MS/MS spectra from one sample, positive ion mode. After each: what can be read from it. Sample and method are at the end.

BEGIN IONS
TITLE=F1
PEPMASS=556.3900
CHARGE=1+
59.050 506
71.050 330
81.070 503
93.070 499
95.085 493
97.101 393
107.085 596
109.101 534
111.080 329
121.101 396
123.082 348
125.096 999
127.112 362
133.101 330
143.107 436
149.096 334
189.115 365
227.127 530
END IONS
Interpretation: Low-mass fragments fit 133.101 C10H13+, 121.101 C9H13+, 107.085 C8H11+, 97.101 C7H13+, 81.070 C6H9+, 59.050 C3H7O+. Elutes at 5.1 min.

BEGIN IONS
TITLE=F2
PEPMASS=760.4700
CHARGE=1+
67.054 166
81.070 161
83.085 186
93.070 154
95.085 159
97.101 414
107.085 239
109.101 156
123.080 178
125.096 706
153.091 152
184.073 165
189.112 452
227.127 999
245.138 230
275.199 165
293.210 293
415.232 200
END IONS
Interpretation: Low-mass fragments fit 97.101 C7H13+, 95.085 C7H11+, 83.085 C6H11+, 81.070 C6H9+, 67.054 C5H7+. Elutes at 5.1 min.

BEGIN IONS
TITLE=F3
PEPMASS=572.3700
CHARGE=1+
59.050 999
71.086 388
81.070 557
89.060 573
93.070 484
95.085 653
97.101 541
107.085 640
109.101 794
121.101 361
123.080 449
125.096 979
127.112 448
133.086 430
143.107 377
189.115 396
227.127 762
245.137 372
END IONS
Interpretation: Probably LPC 22:4, C30H54NO7P, as [M+H]+. This scan alone may not settle the call. Estimated probability 0.75. Elutes at 5.1 min.
Peaks: 227.127: C12H19O4+ | 143.107: C8H15O2+ | 127.112: C8H15O+ | 121.101: C9H13+ | 109.101: C8H13+ | 107.085: C8H11+ | 97.101: C7H13+ | 95.085: C7H11+ | 93.070: C7H9+ | 81.070: C6H9+ | 71.086: C5H11+ | 59.050: C3H7O+

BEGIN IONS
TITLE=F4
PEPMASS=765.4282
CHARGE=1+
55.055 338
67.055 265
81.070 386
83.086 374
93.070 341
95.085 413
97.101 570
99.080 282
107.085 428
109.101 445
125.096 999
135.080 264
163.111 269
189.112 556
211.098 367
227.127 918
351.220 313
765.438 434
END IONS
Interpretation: Low-mass fragments fit 109.101 C8H13+, 107.085 C8H11+, 97.101 C7H13+, 93.070 C7H9+, 83.086 C6H11+, 81.070 C6H9+, 67.055 C5H7+, 55.055 C4H7+. Elutes at 5.1 min.

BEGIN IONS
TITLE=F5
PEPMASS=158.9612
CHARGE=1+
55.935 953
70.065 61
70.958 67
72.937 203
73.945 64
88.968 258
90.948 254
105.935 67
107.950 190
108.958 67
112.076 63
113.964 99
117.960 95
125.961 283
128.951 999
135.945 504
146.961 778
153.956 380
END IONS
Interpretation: Likely inorganic or metal-containing ion. Estimated probability 0.80. Elutes at 5.1 min.

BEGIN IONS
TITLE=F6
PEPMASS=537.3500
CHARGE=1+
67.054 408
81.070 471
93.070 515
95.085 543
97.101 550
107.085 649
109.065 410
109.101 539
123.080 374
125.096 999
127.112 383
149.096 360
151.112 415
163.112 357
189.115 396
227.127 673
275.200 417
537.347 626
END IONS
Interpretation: Low-mass fragments fit 107.085 C8H11+, 97.101 C7H13+, 95.085 C7H11+, 93.070 C7H9+, 81.070 C6H9+, 67.054 C5H7+. Elutes at 5.1 min.

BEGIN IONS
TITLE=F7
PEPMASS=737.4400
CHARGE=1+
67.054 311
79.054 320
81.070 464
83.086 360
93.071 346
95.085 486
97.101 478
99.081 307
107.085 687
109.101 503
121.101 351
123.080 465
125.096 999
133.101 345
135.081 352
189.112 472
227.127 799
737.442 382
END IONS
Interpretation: Ion formula probably C40H65O12+. This scan alone may not settle the call. Estimated probability 0.80. Elutes at 5.1 min.
Peaks: 737.442: C40H65O12+ (precursor) | 227.127: C12H19O4+ | 189.112: C9H17O4+ | 135.081: C9H11O+ | 133.101: C10H13+ | 121.101: C9H13+ | 109.101: C8H13+ | 107.085: C8H11+ | 99.081: C6H11O+ | 97.101: C7H13+ | 95.085: C7H11+ | 93.071: C7H9+ | 83.086: C6H11+ | 81.070: C6H9+ | 79.054: C6H7+ | 67.054: C5H7+

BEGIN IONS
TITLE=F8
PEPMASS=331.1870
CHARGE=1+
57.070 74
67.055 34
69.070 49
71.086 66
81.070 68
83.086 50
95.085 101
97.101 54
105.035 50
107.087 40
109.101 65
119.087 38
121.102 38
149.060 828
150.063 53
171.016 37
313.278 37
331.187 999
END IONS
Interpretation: Ion formula probably C18H28NaO4+. This scan alone may not settle the call. Estimated probability 0.62. Elutes at 5.1 min.
Peaks: 331.187: C18H28NaO4+ (precursor) | 149.060: C9H9O2+ | 121.102: C9H13+ | 119.087: C9H11+ | 109.101: C8H13+ | 107.087: C8H11+ | 105.035: C7H5O+ | 97.101: C7H13+ | 95.085: C7H11+ | 83.086: C6H11+ | 81.070: C6H9+ | 71.086: C5H11+ | 69.070: C5H9+ | 67.055: C5H7+ | 57.070: C4H9+
Ranked candidates for C18H28O4 [M+Na]+: 2-(2-heptoxyethoxy)ethyl benzoate, CCCCCCCOCCOCCOC(=O)c1ccccc1 (0.31) | not listed (0.69)

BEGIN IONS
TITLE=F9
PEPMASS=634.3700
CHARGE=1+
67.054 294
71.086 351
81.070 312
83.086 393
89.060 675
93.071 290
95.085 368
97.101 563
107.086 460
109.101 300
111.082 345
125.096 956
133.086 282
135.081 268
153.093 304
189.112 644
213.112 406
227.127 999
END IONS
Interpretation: Ion formula probably C29H58NNaO10P+. Another ion of the same compound would help confirm this. Estimated probability 0.66. Elutes at 5.1 min.
Peaks: 213.112: C11H17O4+ | 189.112: C9H17O4+ | 135.081: C9H11O+ | 133.086: C6H13O3+ | 111.082: C7H11O+ | 109.101: C8H13+ | 107.086: C8H11+ | 97.101: C7H13+ | 95.085: C7H11+ | 93.071: C7H9+ | 89.060: C4H9O2+ | 83.086: C6H11+ | 81.070: C6H9+ | 71.086: C5H11+ | 67.054: C5H7+

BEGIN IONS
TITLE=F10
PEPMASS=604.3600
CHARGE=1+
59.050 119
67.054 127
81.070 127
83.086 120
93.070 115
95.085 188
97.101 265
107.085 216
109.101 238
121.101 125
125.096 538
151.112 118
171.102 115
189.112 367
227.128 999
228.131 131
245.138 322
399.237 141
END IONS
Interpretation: Ion formula probably C28H56NNaO9P+. Another ion of the same compound would help confirm this. Estimated probability 0.52. Elutes at 5.1 min.
Peaks: 227.128: C12H19O4+ | 189.112: C9H17O4+ | 171.102: C9H15O3+ | 151.112: C10H15O+ | 121.101: C9H13+ | 109.101: C8H13+ | 107.085: C8H11+ | 97.101: C7H13+ | 95.085: C7H11+ | 93.070: C7H9+ | 83.086: C6H11+ | 81.070: C6H9+ | 67.054: C5H7+ | 59.050: C3H7O+

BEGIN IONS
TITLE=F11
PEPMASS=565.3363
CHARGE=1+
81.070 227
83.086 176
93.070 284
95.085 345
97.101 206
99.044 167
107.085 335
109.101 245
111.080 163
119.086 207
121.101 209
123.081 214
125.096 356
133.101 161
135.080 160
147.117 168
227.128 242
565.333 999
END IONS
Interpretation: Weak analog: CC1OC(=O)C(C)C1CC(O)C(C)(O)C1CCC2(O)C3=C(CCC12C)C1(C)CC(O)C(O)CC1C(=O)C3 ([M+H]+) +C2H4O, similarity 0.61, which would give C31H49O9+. Ranked ion formulas (unconfirmed): C31H49O9+ 0.16. Low-mass fragments fit 147.117 C11H15+, 133.101 C10H13+, 121.101 C9H13+, 119.086 C9H11+, 109.101 C8H13+, 107.085 C8H11+, 97.101 C7H13+, 93.070 C7H9+, 83.086 C6H11+, 81.070 C6H9+. Elutes at 5.1 min.

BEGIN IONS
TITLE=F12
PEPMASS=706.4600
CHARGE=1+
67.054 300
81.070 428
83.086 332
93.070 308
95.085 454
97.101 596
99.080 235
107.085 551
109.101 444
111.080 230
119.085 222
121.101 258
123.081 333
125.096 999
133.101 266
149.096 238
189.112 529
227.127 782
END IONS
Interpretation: Low-mass fragments fit 119.085 C9H11+, 109.101 C8H13+, 107.085 C8H11+, 97.101 C7H13+, 83.086 C6H11+, 81.070 C6H9+, 67.054 C5H7+. Elutes at 5.1 min.

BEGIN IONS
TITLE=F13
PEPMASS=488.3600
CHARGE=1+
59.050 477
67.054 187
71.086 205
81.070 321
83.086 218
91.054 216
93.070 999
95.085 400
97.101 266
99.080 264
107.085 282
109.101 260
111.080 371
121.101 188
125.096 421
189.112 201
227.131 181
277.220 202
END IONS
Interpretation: Ion formula probably C26H50NO7+. This scan alone may not settle the call. Estimated probability 0.71. Elutes at 5.1 min.
Peaks: 189.112: C9H17O4+ | 121.101: C9H13+ | 111.080: C7H11O+ | 109.101: C8H13+ | 107.085: C8H11+ | 99.080: C6H11O+ | 97.101: C7H13+ | 95.085: C7H11+ | 93.070: C7H9+ | 91.054: C7H7+ | 83.086: C6H11+ | 81.070: C6H9+ | 71.086: C5H11+ | 67.054: C5H7+ | 59.050: C3H7O+
Ranked candidates for C26H46O7 [M+NH4]+: CC(C)(C)CC(C)(C)c1ccc(OCCOCCOCCOCCOCCOCCO)cc1 (0.42) | not listed (0.58)

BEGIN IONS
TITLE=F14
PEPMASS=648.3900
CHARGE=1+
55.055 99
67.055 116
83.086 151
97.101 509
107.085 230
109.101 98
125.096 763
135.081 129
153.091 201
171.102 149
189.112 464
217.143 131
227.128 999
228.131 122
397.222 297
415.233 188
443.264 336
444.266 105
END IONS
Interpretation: Ion C32H58NO12+, likely [M+NH4]+ of C32H54O12; structure open. Estimated probability 0.89. Elutes at 5.1 min.
Peaks: 443.264: C23H39O8+ | 415.233: C21H35O8+ | 397.222: C21H33O7+ | 227.128: C12H19O4+ | 217.143: C11H21O4+ | 189.112: C9H17O4+ | 171.102: C9H15O3+ | 153.091: C9H13O2+ | 135.081: C9H11O+ | 109.101: C8H13+ | 107.085: C8H11+ | 97.101: C7H13+ | 83.086: C6H11+ | 67.055: C5H7+ | 55.055: C4H7+

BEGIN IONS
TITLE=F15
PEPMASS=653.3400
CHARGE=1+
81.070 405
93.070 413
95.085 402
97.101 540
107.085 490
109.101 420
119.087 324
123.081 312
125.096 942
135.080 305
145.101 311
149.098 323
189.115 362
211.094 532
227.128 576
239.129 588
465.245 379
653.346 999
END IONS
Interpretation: Low-mass fragments fit 145.101 C11H13+, 109.101 C8H13+, 107.085 C8H11+, 97.101 C7H13+, 93.070 C7H9+, 81.070 C6H9+. Elutes at 5.1 min.

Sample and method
Organism: Homo sapiens
Acquired on: Q Exactive
Preparation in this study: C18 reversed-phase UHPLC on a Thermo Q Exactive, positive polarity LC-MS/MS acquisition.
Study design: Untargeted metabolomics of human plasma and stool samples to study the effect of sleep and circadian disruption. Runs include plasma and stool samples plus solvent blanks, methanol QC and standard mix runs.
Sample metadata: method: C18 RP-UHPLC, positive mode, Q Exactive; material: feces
Study: ONR HumanStudy
